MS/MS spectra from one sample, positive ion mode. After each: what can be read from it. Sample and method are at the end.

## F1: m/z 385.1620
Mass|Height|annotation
57.0705|10.50|C4H9+
69.0704|9.20|C5H9+
74.0970|100.00|
81.0704|8.80|C6H9+
91.0545|10.69|C7H7+
93.0707|7.43|C7H9+
95.0859|10.76|C7H11+
105.0702|9.10|C8H9+
107.0858|12.60|C8H11+
109.1015|9.53|C8H13+
119.0859|8.34|C9H11+
121.0650|18.19|C8H9O+
133.1012|6.80|
145.1012|11.90|
147.0802|8.81|
159.1163|6.65|
161.0956|15.09|C11H13O+
173.0961|58.54|C12H13O+
174.0994|8.60|
175.1119|8.57|C12H15O+
187.1116|9.00|C13H15O+
243.1745|16.10|C17H23O+
Annotation: Tentative composition C20H26NaO6+. Eluted at 8.4 min.

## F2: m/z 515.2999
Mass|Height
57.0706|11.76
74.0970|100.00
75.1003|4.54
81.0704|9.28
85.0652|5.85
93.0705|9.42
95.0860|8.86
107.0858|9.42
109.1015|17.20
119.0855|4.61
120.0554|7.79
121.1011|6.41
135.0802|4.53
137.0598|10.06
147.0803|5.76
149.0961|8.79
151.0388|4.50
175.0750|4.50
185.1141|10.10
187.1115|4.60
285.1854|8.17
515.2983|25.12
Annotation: Tentative composition C30H43O7+. Some main peaks are unassigned, so the spectrum may be mixed. Eluted at 8.4 min.

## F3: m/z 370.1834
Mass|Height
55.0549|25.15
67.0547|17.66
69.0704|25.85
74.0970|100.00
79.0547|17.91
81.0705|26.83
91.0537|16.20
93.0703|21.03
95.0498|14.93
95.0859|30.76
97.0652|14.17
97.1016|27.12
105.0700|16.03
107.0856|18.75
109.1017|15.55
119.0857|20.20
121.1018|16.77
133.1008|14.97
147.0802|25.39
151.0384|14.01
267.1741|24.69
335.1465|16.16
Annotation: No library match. Ranked ion formulas (unconfirmed): C22H28NO2S+ (81% of fragment height). Top candidate: [M+H]+ of C22H27NO2S. If C22H28NO2S+: main product ions: 335.1465 C22H23OS+, 267.1741 C19H23O+, 119.0857 C9H11+, 109.1017 C8H13+, 107.0856 C8H11+, 105.0700 C8H9+, 97.1016 C7H13+, 97.0652 C6H9O+, 95.0859 C7H11+, 95.0498 C6H7O+, 93.0703 C7H9+, 91.0537 C7H7+, 81.0705 C6H9+, 79.0547 C6H7+, 74.0970 C4H12N+, 69.0704 C5H9+, 67.0547 C5H7+, 55.0549 C4H7+. Losses from the precursor: H2O + NH3 to 335.1465. Eluted at 8.5 min.

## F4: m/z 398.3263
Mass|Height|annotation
57.0705|9.69|C4H9+
69.0705|5.09|C5H9+
74.0970|100.00|
75.1004|4.64|
79.0548|4.64|C6H7+
81.0703|7.83|C6H9+
93.0704|6.49|C7H9+
95.0859|8.31|C7H11+
105.0704|5.98|C8H9+
107.0858|13.32|C8H11+
109.0650|7.20|C7H9O+
109.1014|5.22|C8H13+
119.0855|6.71|C9H11+
121.1013|5.03|
125.0961|5.11|C8H13O+
133.1010|7.75|
135.1171|5.20|C10H15+
145.1009|4.76|
149.0959|4.39|
159.1167|4.27|
167.1058|6.55|
175.1479|4.96|C13H19+
Annotation: Tentative composition C23H44NO4+. Eluted at 8.5 min.

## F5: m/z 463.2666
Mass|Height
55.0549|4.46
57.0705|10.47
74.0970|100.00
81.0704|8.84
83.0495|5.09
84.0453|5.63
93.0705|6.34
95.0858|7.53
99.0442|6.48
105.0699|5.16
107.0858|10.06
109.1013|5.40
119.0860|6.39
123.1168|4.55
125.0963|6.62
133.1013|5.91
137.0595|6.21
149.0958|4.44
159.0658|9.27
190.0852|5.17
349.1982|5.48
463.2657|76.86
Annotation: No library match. Formula: undetermined. Low-mass fragments fit 159.0658 C7H11O4+, 125.0963 C8H13O+, 119.0860 C9H11+, 109.1013 C8H13+, 107.0858 C8H11+, 105.0699 C8H9+, 99.0442 C5H7O2+, 95.0858 C7H11+, 93.0705 C7H9+, 83.0495 C5H7O+, 81.0704 C6H9+, 74.0970 C4H12N+. Eluted at 8.5 min.

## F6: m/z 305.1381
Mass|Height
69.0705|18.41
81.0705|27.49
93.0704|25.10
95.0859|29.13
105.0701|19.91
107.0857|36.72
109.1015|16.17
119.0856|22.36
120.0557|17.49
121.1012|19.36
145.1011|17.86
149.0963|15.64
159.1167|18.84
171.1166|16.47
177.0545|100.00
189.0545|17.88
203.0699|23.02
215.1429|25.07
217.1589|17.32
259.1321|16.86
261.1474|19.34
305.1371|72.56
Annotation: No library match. Ranked ion formulas (unconfirmed): C17H21O5+ (73% of fragment height). If C17H21O5+: main product ions: 217.1589 C15H21O+, 215.1429 C15H19O+, 203.0699 C12H11O3+, 189.0545 C11H9O3+, 177.0545 C10H9O3+, 171.1166 C13H15+, 119.0856 C9H11+, 109.1015 C8H13+, 107.0857 C8H11+, 105.0701 C8H9+, 95.0859 C7H11+, 93.0704 C7H9+, 81.0705 C6H9+, 69.0705 C5H9+. Eluted at 8.5 min.

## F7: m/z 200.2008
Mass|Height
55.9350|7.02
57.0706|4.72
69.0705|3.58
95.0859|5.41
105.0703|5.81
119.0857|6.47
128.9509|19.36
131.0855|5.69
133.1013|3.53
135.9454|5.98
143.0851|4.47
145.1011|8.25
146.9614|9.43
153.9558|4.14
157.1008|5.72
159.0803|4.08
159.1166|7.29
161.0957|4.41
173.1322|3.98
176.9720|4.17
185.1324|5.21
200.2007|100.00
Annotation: The ion is C12H26NO+. This scan alone may not settle the call. Eluted at 8.5 min.

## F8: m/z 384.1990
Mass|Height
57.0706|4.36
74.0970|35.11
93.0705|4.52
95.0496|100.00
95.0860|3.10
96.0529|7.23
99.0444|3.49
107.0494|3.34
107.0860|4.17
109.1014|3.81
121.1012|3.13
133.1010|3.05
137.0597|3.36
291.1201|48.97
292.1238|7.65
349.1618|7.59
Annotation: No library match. Ranked ion formulas (unconfirmed): C23H30NO2S+ (84% of fragment height). Low-mass fragments fit 95.0496 C6H7O+, 74.0970 C4H12N+. Eluted at 8.5 min.

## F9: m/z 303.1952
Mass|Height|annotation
81.0705|19.93|C6H9+
93.0703|21.92|C7H9+
95.0859|20.34|C7H11+
105.0702|13.87|C8H9+
107.0858|22.86|C8H11+
109.1017|13.95|C8H13+
119.0858|16.35|C9H11+
120.0558|100.00|
121.1014|25.42|
133.1011|16.49|
137.0962|13.64|C9H13O+
147.1171|12.79|C11H15+
149.0962|15.16|
159.1169|16.21|
177.0546|66.85|C10H9O3+
197.1325|29.37|C15H17+
203.0700|16.42|C12H11O3+
227.1429|15.82|C16H19O+
239.1785|14.31|
257.1889|15.30|
286.1545|23.29|
303.1945|23.32|precursor
Annotation: The ion is C19H27O3+. Eluted at 8.5 min.

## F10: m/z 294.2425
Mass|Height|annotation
67.0549|50.63|C5H7+
69.0704|44.58|C5H9+
71.0861|36.13|C5H11+
79.0548|41.82|C6H7+
81.0704|81.59|C6H9+
93.0703|70.31|C7H9+
95.0859|79.93|C7H11+
99.0808|40.45|C6H11O+
107.0495|48.68|C7H7O+
107.0858|53.22|C8H11+
109.1014|38.23|C8H13+
119.0854|37.01|C9H11+
121.1013|52.98|
145.1014|63.13|
195.1165|50.44|
209.0962|85.25|
209.1316|49.73|
237.0204|40.11|
251.1432|43.87|
251.1794|74.85|
255.0311|73.29|
273.0417|100.00|
Annotation: The ion is C18H32NO2+. Eluted at 8.5 min.
Chance of each structure for C18H28O2 [M+NH4]+: 19 norandrosterone, CC12CCC3C4CCC(O)CC4CCC3C1CCC2=O (0.24); Bolandiol, CC12CCC3C4CCC(O)C=C4CCC3C1CCC2O (0.08); 19-Nor-5-androstenediol, CC12CCC3C4CCC(O)CC4=CCC3C1CCC2O (0.05); not listed (0.63)

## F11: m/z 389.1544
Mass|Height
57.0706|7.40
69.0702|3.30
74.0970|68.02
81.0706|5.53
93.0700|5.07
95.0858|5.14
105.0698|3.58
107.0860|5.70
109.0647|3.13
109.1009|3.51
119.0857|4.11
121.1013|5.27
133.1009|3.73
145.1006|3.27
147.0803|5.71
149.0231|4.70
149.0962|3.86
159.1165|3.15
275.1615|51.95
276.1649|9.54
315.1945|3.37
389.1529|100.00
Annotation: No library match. Ranked ion formulas (unconfirmed): C16H25N2O9+ (67% of fragment height). Low-mass fragments fit 119.0857 C9H11+, 109.1009 C8H13+, 107.0860 C8H11+, 105.0698 C8H9+, 95.0858 C7H11+, 93.0700 C7H9+, 74.0970 C4H12N+. Eluted at 8.5 min.

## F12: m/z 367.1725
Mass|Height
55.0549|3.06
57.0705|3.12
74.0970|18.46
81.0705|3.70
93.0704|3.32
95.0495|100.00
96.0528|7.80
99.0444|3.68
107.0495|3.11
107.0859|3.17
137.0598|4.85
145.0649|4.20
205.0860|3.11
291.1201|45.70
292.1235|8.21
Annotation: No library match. Formula: undetermined. Low-mass fragments fit 95.0495 C6H7O+, 74.0970 C4H12N+. Eluted at 8.5 min.

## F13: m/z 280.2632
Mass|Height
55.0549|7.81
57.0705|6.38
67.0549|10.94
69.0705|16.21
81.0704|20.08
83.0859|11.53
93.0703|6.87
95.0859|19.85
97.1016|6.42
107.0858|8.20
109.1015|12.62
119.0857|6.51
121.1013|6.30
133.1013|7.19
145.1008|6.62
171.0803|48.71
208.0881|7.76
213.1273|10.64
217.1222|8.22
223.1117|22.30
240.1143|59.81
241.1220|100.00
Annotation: Tentative composition C18H34NO+. This scan alone may not settle the call. Some main peaks are unassigned, so the spectrum may be mixed. Eluted at 8.5 min.

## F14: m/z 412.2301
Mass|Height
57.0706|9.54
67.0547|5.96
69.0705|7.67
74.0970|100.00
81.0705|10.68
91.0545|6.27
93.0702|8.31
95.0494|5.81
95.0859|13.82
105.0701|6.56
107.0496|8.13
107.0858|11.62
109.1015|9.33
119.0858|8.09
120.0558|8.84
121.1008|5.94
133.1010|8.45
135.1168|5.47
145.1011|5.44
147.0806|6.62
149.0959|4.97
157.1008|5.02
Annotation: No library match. Ranked ion formulas (unconfirmed): C25H34NO2S+ (87% of fragment height). Low-mass fragments fit 135.1168 C10H15+, 120.0558 C6H6N3+, 119.0858 C9H11+, 109.1015 C8H13+, 107.0858 C8H11+, 107.0496 C7H7O+, 105.0701 C8H9+, 95.0859 C7H11+, 95.0494 C6H7O+, 93.0702 C7H9+, 91.0545 C7H7+, 81.0705 C6H9+, 74.0970 C4H12N+, 69.0705 C5H9+, 67.0547 C5H7+. Eluted at 8.5 min.

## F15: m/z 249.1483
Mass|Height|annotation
67.0549|35.86|C5H7+
79.0548|45.04|C6H7+
81.0703|73.05|C6H9+
93.0703|95.21|C7H9+
95.0860|56.01|C7H11+
105.0704|54.39|C8H9+
107.0858|100.00|C8H11+
109.1014|35.96|C8H13+
115.9594|37.72|
119.0858|56.88|C9H11+
121.0648|38.82|C8H9O+
121.1014|47.27|
133.1016|41.67|
133.9697|42.90|
135.1166|44.58|C10H15+
145.1013|50.15|
159.1168|39.99|
175.1115|41.04|C12H15O+
195.1171|53.03|C15H15+
203.1429|50.39|C14H19O+
209.1329|63.67|
249.1447|42.07|
Annotation: Ion C15H21O3+, likely [M+H]+ of C15H20O3; structure open. This scan alone may not settle the call. Eluted at 8.6 min.

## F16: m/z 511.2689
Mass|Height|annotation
57.0706|9.12|C4H9+
74.0970|100.00|
81.0706|9.14|C6H9+
93.0703|32.47|C7H9+
107.0858|18.81|C8H11+
133.1013|25.90|
137.0597|66.31|C8H9O2+
151.0390|28.15|C8H7O3+
151.0755|13.55|C9H11O2+
151.1119|18.69|C10H15O+
163.0751|11.45|C10H11O2+
175.0750|9.89|C11H11O2+
189.0911|14.39|C12H13O2+
203.1060|10.22|
219.1010|10.54|
231.0801|8.98|C17H11O+
247.0751|11.25|C17H11O2+
263.1069|20.35|C18H15O2+
279.1013|29.35|C18H15O3+
291.1016|18.47|C19H15O3+
309.1114|13.75|
341.1379|17.79|
Annotation: Tentative composition C30H39O7+. Eluted at 8.6 min.

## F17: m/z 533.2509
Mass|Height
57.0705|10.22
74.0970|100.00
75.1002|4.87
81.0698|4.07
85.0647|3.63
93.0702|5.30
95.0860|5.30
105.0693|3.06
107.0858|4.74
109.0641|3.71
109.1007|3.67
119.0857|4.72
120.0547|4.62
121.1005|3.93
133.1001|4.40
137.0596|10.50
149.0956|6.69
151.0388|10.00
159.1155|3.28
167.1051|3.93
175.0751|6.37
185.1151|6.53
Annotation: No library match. Formula: undetermined. Low-mass fragments fit 95.0860 C7H11+, 93.0702 C7H9+, 74.0970 C4H12N+. Eluted at 8.6 min.

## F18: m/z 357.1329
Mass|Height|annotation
74.0970|36.99|
81.0705|4.36|C6H9+
93.0705|3.80|
95.0858|6.55|C7H11+
105.0704|4.42|C8H9+
107.0861|7.54|C8H11+
109.1017|6.06|C8H13+
119.0860|4.10|C9H11+
121.0284|6.34|C7H5O2+
121.1013|5.13|
131.0860|4.43|
133.1013|4.45|
137.0597|100.00|C8H9O2+
138.0632|9.84|
143.0496|4.43|C10H7O+
145.1016|3.76|
151.0390|25.12|C8H7O3+
157.1018|3.85|
175.0750|7.59|C11H11O2+
253.1961|3.81|
327.1223|6.03|
357.1279|9.84|
Annotation: Ion C20H21O6+, likely [M+H]+ of C20H20O6; structure open. Eluted at 8.6 min.
Chance of each structure: Pluviatilol, COc1cc(C2OCC3C(c4ccc5c(c4)OCO5)OCC23)ccc1O as [M+H]+ (0.24); 6-hydroxypinoresinol, COc1cc(C2OCC3C2COC3(O)c2ccc(O)c(OC)c2)ccc1O as [M+H-H2O]+ (0.09); not listed (0.67)

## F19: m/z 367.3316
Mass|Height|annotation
57.0706|12.18|C4H9+
74.0970|100.00|C4H12N+
81.0702|7.08|C6H9+
93.0701|6.04|C7H9+
95.0859|7.40|C7H11+
105.0700|3.89|
107.0856|8.32|C8H11+
109.1016|6.52|C8H13+
117.0704|5.62|C9H9+
119.0854|5.21|C9H11+
121.1011|5.21|
133.1012|6.14|
135.0804|4.48|
137.0597|15.95|C8H9O2+
143.0851|4.56|C11H11+
145.0649|12.08|C10H9O+
173.0594|5.02|
175.0756|4.74|
177.0906|5.82|C11H13O2+
187.0744|5.97|
203.0703|5.43|
205.0857|8.31|
Annotation: Tentatively the lipid FA 18:3;O amide of isobutylamine (C22H39NO2, [M+NH4]+). Eluted at 8.6 min.

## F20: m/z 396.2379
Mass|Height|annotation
55.0549|10.31|C4H7+
57.0705|15.03|C4H9+
67.0548|6.00|C5H7+
69.0704|7.62|C5H9+
74.0970|100.00|
81.0702|10.07|C6H9+
83.0495|6.57|C5H7O+
93.0701|8.67|C7H9+
95.0858|13.02|C7H11+
97.1012|6.43|C7H13+
107.0857|9.84|C8H11+
109.1013|13.53|C8H13+
119.0859|5.76|C9H11+
123.0805|8.04|
135.0803|9.20|
137.0594|6.05|C8H9O2+
137.0961|15.94|C9H13O+
187.1126|6.57|C13H15O+
218.2508|7.26|
255.1731|9.36|
257.1894|21.61|
301.1791|9.30|
Annotation: Tentative composition C21H34NO6+. Eluted at 8.6 min.

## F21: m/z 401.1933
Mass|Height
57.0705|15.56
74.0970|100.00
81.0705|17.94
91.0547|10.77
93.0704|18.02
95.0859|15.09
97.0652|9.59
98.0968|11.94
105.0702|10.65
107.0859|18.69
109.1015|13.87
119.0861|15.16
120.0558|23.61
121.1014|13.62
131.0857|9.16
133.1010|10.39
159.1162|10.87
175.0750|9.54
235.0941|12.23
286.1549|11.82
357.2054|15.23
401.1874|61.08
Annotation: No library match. Formula: undetermined. Losses from the precursor: CO2 to 357.2054. Low-mass fragments fit 120.0558 C6H6N3+, 119.0861 C9H11+, 109.1015 C8H13+, 107.0859 C8H11+, 105.0702 C8H9+, 98.0968 C6H12N+, 97.0652 C6H9O+, 95.0859 C7H11+, 93.0704 C7H9+, 91.0547 C7H7+, 81.0705 C6H9+, 74.0970 C4H12N+, 57.0705 C4H9+. Eluted at 8.6 min.

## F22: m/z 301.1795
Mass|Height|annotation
81.0705|19.40|C6H9+
85.0652|22.89|C5H9O+
93.0703|24.41|C7H9+
95.0860|25.46|C7H11+
107.0857|24.04|C8H11+
109.1014|37.18|C8H13+
119.0857|19.51|C9H11+
120.0557|100.00|
121.1013|26.78|
131.0854|20.68|
133.1011|22.14|
137.0961|16.74|C9H13O+
145.1011|17.48|
147.0802|19.37|
149.0961|19.46|
159.1170|16.78|
161.0959|18.73|C11H13O+
187.1116|18.77|C13H15O+
255.1733|19.20|
257.1890|18.98|
286.1547|27.78|
301.1790|38.01|precursor
Annotation: The ion is C19H25O3+. Eluted at 8.6 min.

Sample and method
Source given for the study: environmental samples
Acquired on: Q Exactive HF
Preparation in this study: Soil extracts analysed by LC-MS/MS on a Q Exactive HF in positive mode.
Sample: method: positive mode LC-MS/MS, Q Exactive HF; material: forest soil; setting: forest
Dataset: Tuebingen Forest Soil Meta-Metabolome
Accession: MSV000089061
